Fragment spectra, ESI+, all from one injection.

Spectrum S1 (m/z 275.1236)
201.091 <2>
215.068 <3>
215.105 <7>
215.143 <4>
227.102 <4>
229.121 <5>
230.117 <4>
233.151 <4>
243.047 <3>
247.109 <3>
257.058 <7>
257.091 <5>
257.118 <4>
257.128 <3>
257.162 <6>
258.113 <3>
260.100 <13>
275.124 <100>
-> Tentative composition C11H19N2O6+. This spectrum alone may not be enough to confirm it. RT 40 s.

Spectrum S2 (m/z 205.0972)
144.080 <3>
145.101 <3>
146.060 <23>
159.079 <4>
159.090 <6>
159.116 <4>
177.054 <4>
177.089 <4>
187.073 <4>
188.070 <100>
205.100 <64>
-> Neutral losses: NH3 to 188.070. Candidate ion formulas, none certain: C11H13N2O2+ (47% of fragment height). If right, neutral C11H12N2O2, [M+H]+. Under C11H13N2O2+: fragment formulas: 188.070 C11H10NO2+, 159.090 C10H11N2+, 146.060 C9H8NO+. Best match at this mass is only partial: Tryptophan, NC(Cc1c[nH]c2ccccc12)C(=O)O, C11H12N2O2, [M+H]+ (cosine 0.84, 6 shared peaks). RT 126 s.

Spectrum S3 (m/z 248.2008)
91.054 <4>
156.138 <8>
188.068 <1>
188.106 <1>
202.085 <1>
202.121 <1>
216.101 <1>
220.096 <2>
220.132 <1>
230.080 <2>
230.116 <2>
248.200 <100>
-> Tentative composition C16H26NO+. Another ion of the same compound would help confirm this. RT 216 s.
Peaks:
248.200 precursor
156.138 C9H18NO+
91.054 C7H7+

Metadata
Source given for the study: environmental samples
MS platform: LTQ Orbitrap Elite
Setting: surf zone
Extract: PPL solid-phase extraction
Method: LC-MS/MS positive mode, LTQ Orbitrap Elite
Latitude and longitude as deposited: 32.58 N, 117.13 W
Material: seawater or river water
Site: Imperial Beach
Dataset: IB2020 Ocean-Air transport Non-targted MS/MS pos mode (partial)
